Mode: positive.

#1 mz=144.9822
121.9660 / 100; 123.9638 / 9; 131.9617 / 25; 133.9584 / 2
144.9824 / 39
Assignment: Reads as inorganic or metal-containing ion. It comes off at 13.5 min.

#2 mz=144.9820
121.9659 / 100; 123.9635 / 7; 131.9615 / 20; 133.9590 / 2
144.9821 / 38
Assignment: Reads as inorganic or metal-containing ion. It comes off at 13.6 min.

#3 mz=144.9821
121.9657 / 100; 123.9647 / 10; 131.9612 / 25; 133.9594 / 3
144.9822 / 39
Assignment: Reads as inorganic or metal-containing ion. It comes off at 13.5 min.

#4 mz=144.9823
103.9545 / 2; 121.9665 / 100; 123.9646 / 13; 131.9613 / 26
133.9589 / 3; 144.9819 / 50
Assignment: Reads as inorganic or metal-containing ion. It comes off at 13.6 min.

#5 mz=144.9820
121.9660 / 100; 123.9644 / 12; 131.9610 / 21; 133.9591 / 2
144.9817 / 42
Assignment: Reads as inorganic or metal-containing ion. It comes off at 13.5 min.

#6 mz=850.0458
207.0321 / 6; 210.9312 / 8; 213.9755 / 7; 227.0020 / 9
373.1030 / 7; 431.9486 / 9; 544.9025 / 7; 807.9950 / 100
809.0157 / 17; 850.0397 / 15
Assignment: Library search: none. No formula scored well. Mass differences fit C3H6 to 807.9950. It comes off at 13.5 min.

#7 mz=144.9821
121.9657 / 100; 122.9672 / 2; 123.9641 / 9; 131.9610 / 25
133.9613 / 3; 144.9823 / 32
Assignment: Reads as inorganic or metal-containing ion. It comes off at 13.5 min.

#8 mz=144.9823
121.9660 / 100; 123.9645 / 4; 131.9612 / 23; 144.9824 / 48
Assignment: Reads as inorganic or metal-containing ion. It comes off at 13.5 min.

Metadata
Sample origin: Citrus medica
Instrument: maXis 4G
Study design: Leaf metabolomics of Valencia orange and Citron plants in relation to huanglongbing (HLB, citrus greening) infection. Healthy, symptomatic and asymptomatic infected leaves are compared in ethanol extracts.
Strain: Citron
Material: leaf
Extract: ethanol
Project: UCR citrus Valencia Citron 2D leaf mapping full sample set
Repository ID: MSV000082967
